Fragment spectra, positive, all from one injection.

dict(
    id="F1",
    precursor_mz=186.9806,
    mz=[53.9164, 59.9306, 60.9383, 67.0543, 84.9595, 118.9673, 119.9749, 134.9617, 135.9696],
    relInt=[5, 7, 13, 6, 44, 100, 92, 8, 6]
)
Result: Reads as inorganic or metal-containing ion. RT 11.7 min. CE 40.

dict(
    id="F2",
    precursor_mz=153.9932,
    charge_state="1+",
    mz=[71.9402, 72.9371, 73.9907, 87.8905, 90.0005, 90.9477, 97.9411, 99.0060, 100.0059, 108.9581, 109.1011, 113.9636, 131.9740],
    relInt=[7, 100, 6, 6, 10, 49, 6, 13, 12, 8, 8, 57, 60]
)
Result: Reads as inorganic or metal-containing ion. RT 11.8 min. CE 40.

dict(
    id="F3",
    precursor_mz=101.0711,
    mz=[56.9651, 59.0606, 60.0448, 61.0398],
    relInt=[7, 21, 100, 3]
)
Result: Ion formula probably C4H9N2O+. RT 12.9 min. CE 40.
Peak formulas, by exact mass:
  m/z 59.0606 C2H7N2+
  m/z 60.0448 C2H6NO+

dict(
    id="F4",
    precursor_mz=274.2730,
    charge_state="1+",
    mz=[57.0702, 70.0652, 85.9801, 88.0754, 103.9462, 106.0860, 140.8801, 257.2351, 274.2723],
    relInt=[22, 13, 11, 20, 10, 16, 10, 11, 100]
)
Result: Composition C16H36NO2+; not identified further. RT 12.2 min. CE 40.
Possible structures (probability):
  Palmitic acid, CCCCCCCCCCCCCCCC(=O)O as [M+NH4]+ 0.30
  Lauryldiethanolamine, CCCCCCCCCCCCN(CCO)CCO as [M+H]+ 0.23
  none of these 0.47
Peak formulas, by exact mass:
  m/z 57.0702 C4H9+
  m/z 70.0652 C4H8N+
  m/z 88.0754 C4H10NO+
  m/z 106.0860 C4H12NO2+
  m/z 274.2723 C16H36NO2+ precursor

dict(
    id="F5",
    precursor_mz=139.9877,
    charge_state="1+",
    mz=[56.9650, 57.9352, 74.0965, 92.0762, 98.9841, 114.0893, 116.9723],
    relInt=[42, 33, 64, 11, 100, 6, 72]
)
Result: Reads as inorganic or metal-containing ion. The spectrum may be mixed. RT 12.5 min. CE 40.

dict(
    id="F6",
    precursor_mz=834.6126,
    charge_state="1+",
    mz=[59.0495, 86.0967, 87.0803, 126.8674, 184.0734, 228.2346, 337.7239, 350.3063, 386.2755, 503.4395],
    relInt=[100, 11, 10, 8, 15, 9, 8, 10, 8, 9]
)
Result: No annotation. RT 12.7 min. CE 40.

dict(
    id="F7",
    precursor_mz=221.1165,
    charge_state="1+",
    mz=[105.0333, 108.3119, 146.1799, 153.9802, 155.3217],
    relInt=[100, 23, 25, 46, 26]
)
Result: Ion formula probably C13H17O3+. Much of the strong signal is not assigned to this ion. RT 13.4 min. CE 40.

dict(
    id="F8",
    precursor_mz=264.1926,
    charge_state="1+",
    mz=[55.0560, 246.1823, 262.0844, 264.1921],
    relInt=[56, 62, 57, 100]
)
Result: Ion formula probably C12H22N7+. Another ion of the same compound would help confirm this. RT 12.0 min. CE 40.

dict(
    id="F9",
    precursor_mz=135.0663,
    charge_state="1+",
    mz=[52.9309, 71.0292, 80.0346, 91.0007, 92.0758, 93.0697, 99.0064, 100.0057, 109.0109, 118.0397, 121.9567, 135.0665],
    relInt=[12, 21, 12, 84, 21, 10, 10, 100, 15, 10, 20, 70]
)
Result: Ion formula probably C6H7N4+. The call may need more than this one scan. Much of the strong signal is not assigned to this ion. The spectrum may be mixed. RT 12.1 min. CE 40.

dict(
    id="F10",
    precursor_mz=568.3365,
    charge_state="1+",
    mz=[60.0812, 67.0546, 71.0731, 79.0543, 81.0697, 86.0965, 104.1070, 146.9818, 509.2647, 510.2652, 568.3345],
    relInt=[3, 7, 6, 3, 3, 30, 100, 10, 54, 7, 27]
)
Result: A weak lead: LPC 20:3, C28H52NO7P, [M+Na]+. RT 13.5 min. CE 40.
Peak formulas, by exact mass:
  m/z 67.0546 C5H7+
  m/z 86.0965 C5H12N+
  m/z 104.1070 C5H14NO+
  m/z 146.9818 C2H5NaO4P+
  m/z 509.2647 C25H43NaO7P+
  m/z 568.3345 C28H52NNaO7P+ precursor

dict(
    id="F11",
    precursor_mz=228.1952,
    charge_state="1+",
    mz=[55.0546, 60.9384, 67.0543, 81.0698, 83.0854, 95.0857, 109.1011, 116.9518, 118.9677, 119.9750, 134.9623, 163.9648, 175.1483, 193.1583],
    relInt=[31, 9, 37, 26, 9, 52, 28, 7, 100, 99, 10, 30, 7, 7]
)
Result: Ion formula probably C13H26NO2+. The call may need more than this one scan. Much of the strong signal is not assigned to this ion. RT 12.0 min. CE 40.

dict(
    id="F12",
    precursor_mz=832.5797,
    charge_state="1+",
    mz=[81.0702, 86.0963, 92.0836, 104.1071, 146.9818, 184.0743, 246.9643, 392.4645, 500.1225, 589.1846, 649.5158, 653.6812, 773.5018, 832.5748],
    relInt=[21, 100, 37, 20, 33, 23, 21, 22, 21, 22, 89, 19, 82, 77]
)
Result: No confident match or formula. RT 13.0 min. CE 40.

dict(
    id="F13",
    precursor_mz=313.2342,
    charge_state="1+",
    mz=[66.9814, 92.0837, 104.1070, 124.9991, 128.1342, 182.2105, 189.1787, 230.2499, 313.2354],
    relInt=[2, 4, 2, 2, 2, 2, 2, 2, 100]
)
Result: Composition C16H34NaO4+; not identified further. Another ion of the same compound would help confirm this. RT 13.5 min. CE 40.

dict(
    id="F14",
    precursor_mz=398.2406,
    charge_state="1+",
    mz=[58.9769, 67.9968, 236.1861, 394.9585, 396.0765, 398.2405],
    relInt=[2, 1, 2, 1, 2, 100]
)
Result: Composition C21H33N3NaO3+; not identified further. Another ion of the same compound would help confirm this. RT 12.6 min. CE 40.

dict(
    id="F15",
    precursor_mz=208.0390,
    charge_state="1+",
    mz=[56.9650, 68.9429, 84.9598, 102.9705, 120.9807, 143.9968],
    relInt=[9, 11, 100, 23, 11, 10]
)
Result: Reads as inorganic or metal-containing ion. RT 13.8 min. CE 40.

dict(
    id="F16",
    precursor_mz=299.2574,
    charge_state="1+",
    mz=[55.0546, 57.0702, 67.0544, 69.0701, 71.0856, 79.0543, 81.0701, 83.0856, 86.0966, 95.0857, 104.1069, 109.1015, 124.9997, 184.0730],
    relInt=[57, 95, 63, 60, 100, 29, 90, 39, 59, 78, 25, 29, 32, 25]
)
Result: No confident match or formula. RT 13.0 min. CE 40.

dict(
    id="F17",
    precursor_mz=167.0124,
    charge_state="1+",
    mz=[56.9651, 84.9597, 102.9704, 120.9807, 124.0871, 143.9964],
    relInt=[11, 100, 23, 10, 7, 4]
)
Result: Reads as inorganic or metal-containing ion. RT 12.2 min. CE 40.

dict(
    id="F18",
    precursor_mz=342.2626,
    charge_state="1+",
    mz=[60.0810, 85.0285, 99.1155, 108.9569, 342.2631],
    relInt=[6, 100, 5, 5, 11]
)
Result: Ion formula probably C19H36NO4+. Likely class: Fatty Acyls. RT 12.2 min. CE 40.
Peak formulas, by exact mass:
  m/z 60.0810 C3H10N+
  m/z 85.0285 C4H5O2+
  m/z 342.2631 C19H36NO4+ precursor

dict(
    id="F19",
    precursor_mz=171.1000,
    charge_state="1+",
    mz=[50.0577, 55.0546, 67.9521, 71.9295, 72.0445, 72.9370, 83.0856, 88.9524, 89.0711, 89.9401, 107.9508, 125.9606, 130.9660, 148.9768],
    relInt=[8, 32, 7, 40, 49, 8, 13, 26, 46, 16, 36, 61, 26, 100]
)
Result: No annotation. The spectrum may be mixed. RT 12.9 min. CE 40.

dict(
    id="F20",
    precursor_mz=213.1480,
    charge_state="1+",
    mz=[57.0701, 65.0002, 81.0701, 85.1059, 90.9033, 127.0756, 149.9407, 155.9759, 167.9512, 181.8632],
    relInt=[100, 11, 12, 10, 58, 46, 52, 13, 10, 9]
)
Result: Likely formula C12H20O3 ([M+H]+, ion C12H21O3+). RT 11.8 min. CE 40.
Peak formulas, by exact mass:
  m/z 57.0701 C4H9+
  m/z 81.0701 C6H9+
  m/z 127.0756 C7H11O2+

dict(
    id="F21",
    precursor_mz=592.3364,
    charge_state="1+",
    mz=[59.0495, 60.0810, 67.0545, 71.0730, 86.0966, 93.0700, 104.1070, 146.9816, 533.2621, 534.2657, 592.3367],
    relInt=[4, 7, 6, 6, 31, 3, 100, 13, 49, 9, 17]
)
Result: Probably LPC 22:5, C30H52NO7P, as [M+Na]+. RT 13.3 min. CE 40.
Peak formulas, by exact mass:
  m/z 60.0810 C3H10N+
  m/z 67.0545 C5H7+
  m/z 86.0966 C5H12N+
  m/z 104.1070 C5H14NO+
  m/z 146.9816 C2H5NaO4P+
  m/z 533.2621 C27H43NaO7P+
  m/z 592.3367 C30H52NNaO7P+ precursor

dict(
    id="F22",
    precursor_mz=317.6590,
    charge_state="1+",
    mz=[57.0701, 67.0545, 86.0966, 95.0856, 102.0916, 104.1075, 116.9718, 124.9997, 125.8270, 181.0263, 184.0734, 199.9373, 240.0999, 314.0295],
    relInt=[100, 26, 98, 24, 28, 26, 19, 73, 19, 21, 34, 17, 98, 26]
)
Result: No annotation. RT 13.4 min. CE 40.

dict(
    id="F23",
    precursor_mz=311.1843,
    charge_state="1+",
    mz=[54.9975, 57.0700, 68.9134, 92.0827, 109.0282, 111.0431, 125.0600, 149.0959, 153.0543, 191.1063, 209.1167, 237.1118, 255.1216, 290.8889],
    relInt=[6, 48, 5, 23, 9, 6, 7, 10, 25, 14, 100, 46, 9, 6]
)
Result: Likely formula C17H26O5 ([M+H]+, ion C17H27O5+). RT 12.1 min. CE 40.
Peak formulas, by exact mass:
  m/z 57.0700 C4H9+
  m/z 109.0282 C6H5O2+
  m/z 111.0431 C6H7O2+
  m/z 125.0600 C7H9O2+
  m/z 149.0959 C10H13O+
  m/z 153.0543 C8H9O3+
  m/z 191.1063 C12H15O2+
  m/z 209.1167 C12H17O3+
  m/z 237.1118 C13H17O4+
  m/z 255.1216 C13H19O5+

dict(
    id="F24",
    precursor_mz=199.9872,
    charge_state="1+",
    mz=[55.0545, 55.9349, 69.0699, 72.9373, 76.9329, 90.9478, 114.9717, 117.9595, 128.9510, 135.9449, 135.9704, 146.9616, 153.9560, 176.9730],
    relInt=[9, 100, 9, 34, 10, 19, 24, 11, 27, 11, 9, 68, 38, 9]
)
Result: Reads as inorganic or metal-containing ion. RT 12.9 min. CE 40.

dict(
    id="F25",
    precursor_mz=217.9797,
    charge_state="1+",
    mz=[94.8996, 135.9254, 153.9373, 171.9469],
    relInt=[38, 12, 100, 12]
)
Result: Reads as inorganic or metal-containing ion. RT 12.9 min. CE 40.

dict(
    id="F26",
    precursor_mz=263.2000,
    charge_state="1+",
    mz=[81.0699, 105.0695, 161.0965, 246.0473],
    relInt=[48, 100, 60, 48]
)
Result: Ion formula probably C17H27O2+. RT 12.9 min. CE 40.
Possible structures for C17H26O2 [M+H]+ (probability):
  2-phenylethyl 7-methyloctanoate, CC(C)CCCCCC(=O)OCCc1ccccc1 0.12
  2-phenylethyl nonanoate, CCCCCCCCC(=O)OCCc1ccccc1 0.04
  none of these 0.84
Peak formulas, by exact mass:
  m/z 81.0699 C6H9+
  m/z 105.0695 C8H9+
  m/z 161.0965 C11H13O+

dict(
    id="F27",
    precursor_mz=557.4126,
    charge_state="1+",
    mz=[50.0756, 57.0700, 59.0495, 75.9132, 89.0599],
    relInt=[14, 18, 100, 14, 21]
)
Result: Tentative formulas, best first: C34H57N2O2S+ 0.09. RT 13.3 min. CE 40.

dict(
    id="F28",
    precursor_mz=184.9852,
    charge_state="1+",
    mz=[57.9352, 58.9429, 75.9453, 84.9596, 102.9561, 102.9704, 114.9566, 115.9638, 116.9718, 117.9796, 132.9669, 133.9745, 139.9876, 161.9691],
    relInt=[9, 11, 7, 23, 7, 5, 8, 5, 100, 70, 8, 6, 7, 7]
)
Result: Reads as inorganic or metal-containing ion. RT 12.4 min. CE 40.

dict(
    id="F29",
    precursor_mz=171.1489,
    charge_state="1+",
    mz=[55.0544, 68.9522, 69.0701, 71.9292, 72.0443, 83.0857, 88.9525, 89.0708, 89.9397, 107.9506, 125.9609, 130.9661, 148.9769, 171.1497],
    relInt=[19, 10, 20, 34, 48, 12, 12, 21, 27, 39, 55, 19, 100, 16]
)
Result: Ion formula probably C9H19N2O+. Much of the strong signal is not assigned to this ion. RT 12.5 min. CE 40.

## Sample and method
Sample origin: Canis lupus familiaris
Mass spectrometer: Thermo Q Exactive Orbitrap
Material: serum
Run details: chromatography: Reversed phase; ACE Excel 2 C18-PFP (100 x 2.1mm, 2um)
Dataset: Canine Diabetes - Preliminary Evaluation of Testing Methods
